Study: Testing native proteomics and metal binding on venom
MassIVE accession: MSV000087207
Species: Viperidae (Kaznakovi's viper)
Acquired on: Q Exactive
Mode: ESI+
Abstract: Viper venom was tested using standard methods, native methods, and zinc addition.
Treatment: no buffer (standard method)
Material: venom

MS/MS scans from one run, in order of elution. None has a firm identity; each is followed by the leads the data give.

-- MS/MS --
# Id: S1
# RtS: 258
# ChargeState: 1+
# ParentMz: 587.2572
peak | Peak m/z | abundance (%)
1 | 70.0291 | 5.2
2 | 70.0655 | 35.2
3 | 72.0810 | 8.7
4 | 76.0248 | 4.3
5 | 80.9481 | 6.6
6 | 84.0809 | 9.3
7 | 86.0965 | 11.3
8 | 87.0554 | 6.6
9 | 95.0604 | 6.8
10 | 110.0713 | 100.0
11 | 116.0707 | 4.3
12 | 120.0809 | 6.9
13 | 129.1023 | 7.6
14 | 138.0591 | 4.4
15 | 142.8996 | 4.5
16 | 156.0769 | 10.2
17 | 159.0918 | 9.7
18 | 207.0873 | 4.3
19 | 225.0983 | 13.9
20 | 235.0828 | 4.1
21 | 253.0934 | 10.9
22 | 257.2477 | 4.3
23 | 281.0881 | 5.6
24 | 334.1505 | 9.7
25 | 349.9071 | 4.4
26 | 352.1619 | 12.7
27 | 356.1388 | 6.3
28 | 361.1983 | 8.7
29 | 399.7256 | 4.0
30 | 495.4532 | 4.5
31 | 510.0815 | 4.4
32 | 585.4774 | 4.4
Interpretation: Small ions: 87.0554 C3H7N2O+, 86.0965 C5H12N+, 84.0809 C5H10N+, 72.0810 C4H10N+, 70.0655 C4H8N+, 70.0291 C3H4NO+. Commonly read as 70.0655 (proline immonium), though other structures fit. No confident formula. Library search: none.

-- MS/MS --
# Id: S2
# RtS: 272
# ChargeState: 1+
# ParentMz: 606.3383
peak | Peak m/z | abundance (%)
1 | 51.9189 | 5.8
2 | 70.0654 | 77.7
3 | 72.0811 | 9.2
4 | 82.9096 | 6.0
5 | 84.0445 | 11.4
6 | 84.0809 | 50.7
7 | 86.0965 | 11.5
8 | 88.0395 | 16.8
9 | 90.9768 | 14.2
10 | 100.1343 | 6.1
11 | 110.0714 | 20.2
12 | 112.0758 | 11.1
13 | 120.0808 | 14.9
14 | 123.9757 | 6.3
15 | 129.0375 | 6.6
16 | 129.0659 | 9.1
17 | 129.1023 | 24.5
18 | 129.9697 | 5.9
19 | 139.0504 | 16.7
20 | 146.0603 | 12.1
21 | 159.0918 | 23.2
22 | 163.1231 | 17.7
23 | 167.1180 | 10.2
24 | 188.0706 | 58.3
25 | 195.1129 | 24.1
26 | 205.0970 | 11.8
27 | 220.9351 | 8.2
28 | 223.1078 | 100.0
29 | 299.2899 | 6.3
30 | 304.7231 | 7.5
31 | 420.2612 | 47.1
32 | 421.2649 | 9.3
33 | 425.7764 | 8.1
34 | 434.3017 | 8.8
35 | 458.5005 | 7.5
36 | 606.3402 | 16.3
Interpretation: Small ions: 88.0395 C3H6NO2+, 86.0965 C5H12N+, 84.0809 C5H10N+, 72.0811 C4H10N+, 70.0654 C4H8N+. Commonly read as 84.0809 (lysine or pipecolate immonium), 70.0654 (proline immonium), though other structures fit. No confident formula. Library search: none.

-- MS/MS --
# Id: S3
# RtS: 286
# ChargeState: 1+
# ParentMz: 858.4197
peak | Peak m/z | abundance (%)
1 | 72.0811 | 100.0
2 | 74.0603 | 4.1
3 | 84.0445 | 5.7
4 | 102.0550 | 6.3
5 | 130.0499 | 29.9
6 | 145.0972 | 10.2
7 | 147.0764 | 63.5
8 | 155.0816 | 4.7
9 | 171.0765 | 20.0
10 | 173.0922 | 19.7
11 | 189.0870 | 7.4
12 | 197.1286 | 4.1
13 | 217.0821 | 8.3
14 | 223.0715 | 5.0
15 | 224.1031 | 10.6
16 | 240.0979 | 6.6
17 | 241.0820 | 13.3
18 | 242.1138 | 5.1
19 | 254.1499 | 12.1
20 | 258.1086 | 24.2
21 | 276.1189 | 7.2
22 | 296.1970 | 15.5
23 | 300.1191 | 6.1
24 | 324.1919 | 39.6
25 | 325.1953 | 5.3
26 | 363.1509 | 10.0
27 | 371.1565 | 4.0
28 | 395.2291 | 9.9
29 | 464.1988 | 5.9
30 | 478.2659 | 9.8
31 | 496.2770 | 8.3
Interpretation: Small ions: 102.0550 C4H8NO2+, 72.0811 C4H10N+. No confident formula. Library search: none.

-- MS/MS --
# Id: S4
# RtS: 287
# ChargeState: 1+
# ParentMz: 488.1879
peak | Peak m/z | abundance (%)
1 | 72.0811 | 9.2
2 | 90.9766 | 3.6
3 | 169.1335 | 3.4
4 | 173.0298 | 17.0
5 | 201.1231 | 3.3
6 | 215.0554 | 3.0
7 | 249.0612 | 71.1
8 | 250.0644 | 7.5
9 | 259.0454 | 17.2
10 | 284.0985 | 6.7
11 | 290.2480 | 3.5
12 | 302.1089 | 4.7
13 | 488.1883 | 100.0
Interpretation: Small ions: 72.0811 C4H10N+. Candidate ion formulas, none certain: C20H30N3O11+ (score 0.09, explains 89%). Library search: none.

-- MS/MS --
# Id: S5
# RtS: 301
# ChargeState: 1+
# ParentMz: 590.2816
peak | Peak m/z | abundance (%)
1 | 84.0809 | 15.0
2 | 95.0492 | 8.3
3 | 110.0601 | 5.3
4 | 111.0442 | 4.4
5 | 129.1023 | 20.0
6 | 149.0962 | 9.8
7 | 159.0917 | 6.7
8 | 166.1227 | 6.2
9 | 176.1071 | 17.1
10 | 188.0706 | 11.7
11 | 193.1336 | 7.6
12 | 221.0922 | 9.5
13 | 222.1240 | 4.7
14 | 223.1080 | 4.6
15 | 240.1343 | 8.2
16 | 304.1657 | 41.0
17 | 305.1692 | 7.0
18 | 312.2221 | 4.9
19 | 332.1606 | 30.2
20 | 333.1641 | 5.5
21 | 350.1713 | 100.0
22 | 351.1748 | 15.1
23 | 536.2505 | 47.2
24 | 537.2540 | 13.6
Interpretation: Precursor loses 3 H2O to 536.2505. Small ions: 84.0809 C5H10N+. No confident formula. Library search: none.

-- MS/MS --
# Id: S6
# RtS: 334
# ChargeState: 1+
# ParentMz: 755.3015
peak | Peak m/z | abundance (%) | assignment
1 | 70.0290 | 5.6 | C3H4NO+
2 | 70.0655 | 6.0 | C4H8N+
3 | 74.0604 | 37.1 | C3H8NO+
4 | 80.9480 | 6.6 | 
5 | 84.0446 | 13.4 | C4H6NO+
6 | 87.0554 | 42.1 | C3H7N2O+
7 | 88.0394 | 9.8 | C3H6NO2+
8 | 110.0713 | 16.2 | C5H8N3+
9 | 129.0659 | 11.3 | C5H9N2O2+
10 | 130.0652 | 19.9 | C9H8N+
11 | 132.0808 | 14.2 | C9H10N+
12 | 136.0759 | 13.5 | C8H10NO+
13 | 144.0767 | 7.6 | C5H10N3O2+
14 | 144.0808 | 8.2 | C10H10N+
15 | 156.0769 | 19.4 | C6H10N3O2+
16 | 159.0918 | 100.0 | C10H11N2+
17 | 160.0952 | 6.4 | 
18 | 171.0765 | 15.0 | C7H11N2O3+
19 | 172.0718 | 21.0 | C6H10N3O3+
20 | 187.0867 | 7.3 | C11H11N2O+
21 | 189.0871 | 10.8 | 
22 | 199.0715 | 10.0 | 
23 | 199.0868 | 5.6 | C12H11N2O+
24 | 216.1136 | 10.4 | C12H14N3O+
25 | 217.0821 | 26.0 | 
26 | 230.0772 | 9.8 | 
27 | 244.1082 | 19.3 | C13H14N3O2+
28 | 270.0718 | 6.9 | 
29 | 295.1193 | 5.5 | 
30 | 313.1139 | 5.6 | 
31 | 313.1299 | 6.0 | 
32 | 315.0936 | 8.1 | 
33 | 351.1348 | 17.5 | 
34 | 358.1504 | 15.9 | 
35 | 368.1613 | 7.7 | 
36 | 388.1465 | 16.1 | 
Interpretation: Tentative composition C34H43N8O12+.
Chance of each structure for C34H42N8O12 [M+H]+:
- CC(NC(=O)C(Cc1ccc(O)cc1)NC(=O)C(CC(=O)O)NC(=O)C(N)CO)C(=O)NC(Cc1c[nH]c2ccccc12)C(=O)NC(CC(N)=O)C(=O)O, p=0.15
- NC(=O)CCC(N)C(=O)NC(CO)C(=O)NCC(=O)NC(Cc1c[nH]c2ccccc12)C(=O)NC(Cc1ccc(O)cc1)C(=O)NC(CC(=O)O)C(=O)O (in silico), p=0.05
- none of these, p=0.80

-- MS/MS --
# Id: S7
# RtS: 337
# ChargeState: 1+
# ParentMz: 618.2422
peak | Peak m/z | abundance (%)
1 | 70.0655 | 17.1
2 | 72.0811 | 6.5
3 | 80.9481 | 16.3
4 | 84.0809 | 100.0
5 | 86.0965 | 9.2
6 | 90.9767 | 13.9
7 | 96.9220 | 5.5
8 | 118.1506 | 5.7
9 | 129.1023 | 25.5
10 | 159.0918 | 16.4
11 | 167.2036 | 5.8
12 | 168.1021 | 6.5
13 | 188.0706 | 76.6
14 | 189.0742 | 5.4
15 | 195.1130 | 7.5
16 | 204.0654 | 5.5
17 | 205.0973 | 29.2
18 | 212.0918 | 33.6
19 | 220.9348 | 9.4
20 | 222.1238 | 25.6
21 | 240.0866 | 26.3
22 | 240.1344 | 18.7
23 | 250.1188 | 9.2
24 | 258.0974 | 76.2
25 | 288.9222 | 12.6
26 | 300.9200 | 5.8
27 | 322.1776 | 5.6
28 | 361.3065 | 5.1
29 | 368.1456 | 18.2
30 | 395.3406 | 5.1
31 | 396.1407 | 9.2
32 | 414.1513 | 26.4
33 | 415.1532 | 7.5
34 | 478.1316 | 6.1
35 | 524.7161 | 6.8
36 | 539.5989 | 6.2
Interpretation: Small ions: 86.0965 C5H12N+, 84.0809 C5H10N+, 72.0811 C4H10N+, 70.0655 C4H8N+. Commonly read as 84.0809 (lysine or pipecolate immonium), 70.0655 (proline immonium), though other structures fit. No confident formula. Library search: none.

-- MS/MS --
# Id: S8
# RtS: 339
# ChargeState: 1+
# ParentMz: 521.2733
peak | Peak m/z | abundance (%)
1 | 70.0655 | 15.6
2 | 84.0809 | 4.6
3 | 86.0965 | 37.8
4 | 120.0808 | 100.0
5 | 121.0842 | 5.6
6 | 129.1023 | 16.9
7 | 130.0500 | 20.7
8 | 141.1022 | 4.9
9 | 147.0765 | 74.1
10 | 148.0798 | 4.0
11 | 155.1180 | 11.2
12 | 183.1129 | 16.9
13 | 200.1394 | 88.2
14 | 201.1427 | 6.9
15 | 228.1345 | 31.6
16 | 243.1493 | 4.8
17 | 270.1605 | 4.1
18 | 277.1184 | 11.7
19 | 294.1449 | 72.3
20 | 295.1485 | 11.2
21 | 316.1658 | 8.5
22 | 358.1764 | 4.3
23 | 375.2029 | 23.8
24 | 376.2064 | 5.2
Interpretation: Small ions: 86.0965 C5H12N+, 70.0655 C4H8N+. Commonly read as 86.0965 (leucine or isoleucine immonium), 70.0655 (proline immonium), though other structures fit. No confident formula. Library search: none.

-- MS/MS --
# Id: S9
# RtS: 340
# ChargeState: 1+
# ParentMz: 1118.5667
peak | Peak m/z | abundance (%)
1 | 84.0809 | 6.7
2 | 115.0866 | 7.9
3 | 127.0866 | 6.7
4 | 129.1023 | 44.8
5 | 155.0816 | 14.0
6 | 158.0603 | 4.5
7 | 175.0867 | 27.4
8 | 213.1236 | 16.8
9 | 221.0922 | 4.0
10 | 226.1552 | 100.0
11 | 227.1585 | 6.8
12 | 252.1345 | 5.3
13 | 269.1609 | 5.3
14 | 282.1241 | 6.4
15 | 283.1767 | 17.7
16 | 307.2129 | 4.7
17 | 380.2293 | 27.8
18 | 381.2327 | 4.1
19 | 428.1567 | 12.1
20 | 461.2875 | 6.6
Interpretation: Small ions: 115.0866 C5H11N2O+, 84.0809 C5H10N+. No confident formula. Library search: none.

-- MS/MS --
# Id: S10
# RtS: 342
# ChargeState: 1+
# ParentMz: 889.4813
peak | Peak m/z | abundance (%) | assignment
1 | 72.0811 | 29.6 | C4H10N+
2 | 86.0966 | 35.2 | C5H12N+
3 | 104.0529 | 14.3 | C4H10NS+
4 | 157.0975 | 5.9 | C7H13N2O2+
5 | 163.0714 | 8.7 | 
6 | 171.1493 | 15.0 | C9H19N2O+
7 | 185.1649 | 48.7 | C10H21N2O+
8 | 186.0873 | 16.9 | C7H12N3O3+
9 | 186.1684 | 5.3 | 
10 | 199.1440 | 17.8 | C10H19N2O2+
11 | 213.1598 | 100.0 | 
12 | 214.1631 | 9.1 | 
13 | 219.0802 | 4.8 | 
14 | 225.1599 | 4.6 | 
15 | 228.1344 | 10.6 | 
16 | 240.1344 | 4.4 | 
17 | 241.1296 | 24.1 | 
18 | 242.1501 | 7.5 | 
19 | 256.1655 | 10.9 | 
20 | 267.2070 | 6.4 | 
21 | 276.1016 | 5.5 | 
22 | 285.1561 | 4.3 | 
23 | 312.2283 | 29.8 | 
24 | 317.1282 | 5.2 | 
25 | 327.2034 | 9.1 | 
26 | 340.1982 | 4.0 | 
27 | 404.1599 | 5.6 | 
28 | 440.2874 | 7.3 | 
29 | 479.1924 | 5.7 | 
Interpretation: Likely formula C38H68N10O12S ([M+H]+, ion C38H69N10O12S+).

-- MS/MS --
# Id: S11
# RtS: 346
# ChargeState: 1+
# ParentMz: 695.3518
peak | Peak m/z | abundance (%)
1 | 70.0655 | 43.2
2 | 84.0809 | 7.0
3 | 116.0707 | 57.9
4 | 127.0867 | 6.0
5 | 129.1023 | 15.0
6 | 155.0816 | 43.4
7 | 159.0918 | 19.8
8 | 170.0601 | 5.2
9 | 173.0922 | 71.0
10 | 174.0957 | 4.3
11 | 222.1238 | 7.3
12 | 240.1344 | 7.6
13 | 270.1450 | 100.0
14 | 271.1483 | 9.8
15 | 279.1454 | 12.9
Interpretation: Small ions: 116.0707 C5H10NO2+, 84.0809 C5H10N+, 70.0655 C4H8N+. Commonly read as 70.0655 (proline immonium), though other structures fit. No confident formula. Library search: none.

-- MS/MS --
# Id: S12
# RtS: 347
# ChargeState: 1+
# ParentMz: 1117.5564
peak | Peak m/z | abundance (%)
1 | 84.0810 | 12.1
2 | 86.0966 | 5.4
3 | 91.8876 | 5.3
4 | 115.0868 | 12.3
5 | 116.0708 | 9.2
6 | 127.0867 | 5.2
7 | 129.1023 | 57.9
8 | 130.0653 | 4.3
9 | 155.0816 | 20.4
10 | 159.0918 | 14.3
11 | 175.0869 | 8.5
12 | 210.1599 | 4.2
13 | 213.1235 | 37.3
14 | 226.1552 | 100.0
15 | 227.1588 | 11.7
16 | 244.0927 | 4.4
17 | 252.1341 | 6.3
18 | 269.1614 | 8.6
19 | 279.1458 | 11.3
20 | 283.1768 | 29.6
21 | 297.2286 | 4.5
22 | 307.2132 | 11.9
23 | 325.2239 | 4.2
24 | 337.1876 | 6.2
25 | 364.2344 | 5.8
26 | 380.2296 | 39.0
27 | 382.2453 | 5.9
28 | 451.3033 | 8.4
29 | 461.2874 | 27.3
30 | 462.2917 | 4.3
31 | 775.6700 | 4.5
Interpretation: Small ions: 116.0708 C5H10NO2+, 115.0868 C5H11N2O+, 86.0966 C5H12N+, 84.0810 C5H10N+. No confident formula. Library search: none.

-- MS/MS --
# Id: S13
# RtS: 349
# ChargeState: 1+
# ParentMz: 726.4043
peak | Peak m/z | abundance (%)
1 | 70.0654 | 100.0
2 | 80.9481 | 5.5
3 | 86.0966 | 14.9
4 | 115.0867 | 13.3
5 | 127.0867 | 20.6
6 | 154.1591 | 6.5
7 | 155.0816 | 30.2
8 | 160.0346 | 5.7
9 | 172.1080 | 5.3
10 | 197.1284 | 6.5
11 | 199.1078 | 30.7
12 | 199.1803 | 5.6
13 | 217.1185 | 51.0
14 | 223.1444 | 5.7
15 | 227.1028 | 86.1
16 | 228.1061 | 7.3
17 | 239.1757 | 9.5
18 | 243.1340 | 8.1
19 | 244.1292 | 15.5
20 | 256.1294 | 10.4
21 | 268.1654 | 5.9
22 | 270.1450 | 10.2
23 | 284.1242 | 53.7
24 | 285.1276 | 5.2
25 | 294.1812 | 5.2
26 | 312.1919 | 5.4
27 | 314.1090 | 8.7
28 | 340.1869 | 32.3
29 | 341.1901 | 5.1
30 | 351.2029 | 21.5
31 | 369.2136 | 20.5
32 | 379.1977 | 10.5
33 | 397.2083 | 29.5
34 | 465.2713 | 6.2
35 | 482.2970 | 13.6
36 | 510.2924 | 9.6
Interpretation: Small ions: 154.1591 C10H20N+, 115.0867 C5H11N2O+, 86.0966 C5H12N+, 70.0654 C4H8N+. Commonly read as 70.0654 (proline immonium), though other structures fit. Candidate ion formulas, none certain: C33H56N7O11+ (score 0.18, explains 100%). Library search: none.

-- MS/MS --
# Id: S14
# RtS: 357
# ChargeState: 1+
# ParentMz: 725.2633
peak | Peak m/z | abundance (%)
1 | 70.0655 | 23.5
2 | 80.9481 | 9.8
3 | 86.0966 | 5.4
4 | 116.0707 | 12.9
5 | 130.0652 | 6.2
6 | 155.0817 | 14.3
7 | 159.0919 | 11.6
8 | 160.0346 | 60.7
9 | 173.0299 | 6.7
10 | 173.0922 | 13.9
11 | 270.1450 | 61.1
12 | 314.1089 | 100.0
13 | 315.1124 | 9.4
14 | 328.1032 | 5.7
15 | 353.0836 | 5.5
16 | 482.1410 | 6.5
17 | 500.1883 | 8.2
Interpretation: Small ions: 116.0707 C5H10NO2+, 86.0966 C5H12N+, 70.0655 C4H8N+. Commonly read as 70.0655 (proline immonium), though other structures fit. No confident formula. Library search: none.

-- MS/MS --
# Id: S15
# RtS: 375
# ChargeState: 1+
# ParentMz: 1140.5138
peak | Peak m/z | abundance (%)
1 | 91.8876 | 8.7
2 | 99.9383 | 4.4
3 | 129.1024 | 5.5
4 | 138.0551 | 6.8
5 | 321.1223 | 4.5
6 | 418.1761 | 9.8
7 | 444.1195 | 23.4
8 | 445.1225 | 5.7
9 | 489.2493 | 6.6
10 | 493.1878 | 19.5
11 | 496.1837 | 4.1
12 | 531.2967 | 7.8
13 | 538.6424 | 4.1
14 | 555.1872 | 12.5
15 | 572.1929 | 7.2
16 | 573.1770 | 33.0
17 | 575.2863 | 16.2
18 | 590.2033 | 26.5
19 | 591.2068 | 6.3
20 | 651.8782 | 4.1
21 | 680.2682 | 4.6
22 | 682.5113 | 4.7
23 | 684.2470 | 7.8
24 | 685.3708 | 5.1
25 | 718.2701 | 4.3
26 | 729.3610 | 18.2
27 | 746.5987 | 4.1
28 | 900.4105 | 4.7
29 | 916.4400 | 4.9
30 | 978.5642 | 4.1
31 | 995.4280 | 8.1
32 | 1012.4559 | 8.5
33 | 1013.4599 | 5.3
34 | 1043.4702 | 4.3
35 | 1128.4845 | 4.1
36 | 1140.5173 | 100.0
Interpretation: Tentative composition C53H75KN13O13+. This ion alone may not settle the call.

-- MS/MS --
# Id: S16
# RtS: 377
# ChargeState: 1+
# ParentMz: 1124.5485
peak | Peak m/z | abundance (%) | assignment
1 | 91.8872 | 6.3 | 
2 | 157.8288 | 3.5 | 
3 | 170.0667 | 3.6 | 
4 | 179.8085 | 3.5 | 
5 | 203.0324 | 3.6 | 
6 | 206.1764 | 4.2 | C10H24NO3+
7 | 256.0710 | 4.0 | 
8 | 277.8604 | 4.4 | 
9 | 291.1434 | 4.9 | 
10 | 299.1054 | 3.8 | 
11 | 325.3312 | 3.6 | C19H41N4+
12 | 357.9132 | 4.7 | 
13 | 358.8809 | 3.7 | 
14 | 402.2108 | 6.6 | 
15 | 440.4344 | 4.2 | C25H54N5O+
16 | 450.9976 | 4.2 | 
17 | 470.3575 | 4.1 | 
18 | 473.2852 | 10.9 | 
19 | 537.6752 | 3.8 | 
20 | 559.3225 | 14.8 | 
21 | 560.2227 | 8.1 | 
22 | 616.3431 | 10.0 | 
23 | 702.2975 | 9.7 | 
24 | 703.3008 | 6.9 | 
25 | 713.3968 | 15.8 | 
26 | 714.3997 | 8.1 | 
27 | 813.3666 | 10.4 | 
28 | 814.3679 | 10.3 | 
29 | 884.4384 | 22.2 | 
30 | 885.4395 | 11.2 | 
31 | 930.4431 | 4.9 | 
32 | 1027.4967 | 15.4 | 
33 | 1028.4980 | 10.8 | 
34 | 1080.5708 | 4.9 | C52H75N13NaO11+
35 | 1104.6488 | 4.8 | 
36 | 1124.5491 | 100.0 | C53H75N13NaO13+ (precursor)
Interpretation: Likely formula C53H75N13O13 ([M+Na]+, ion C53H75N13NaO13+). This ion alone may not settle the call.
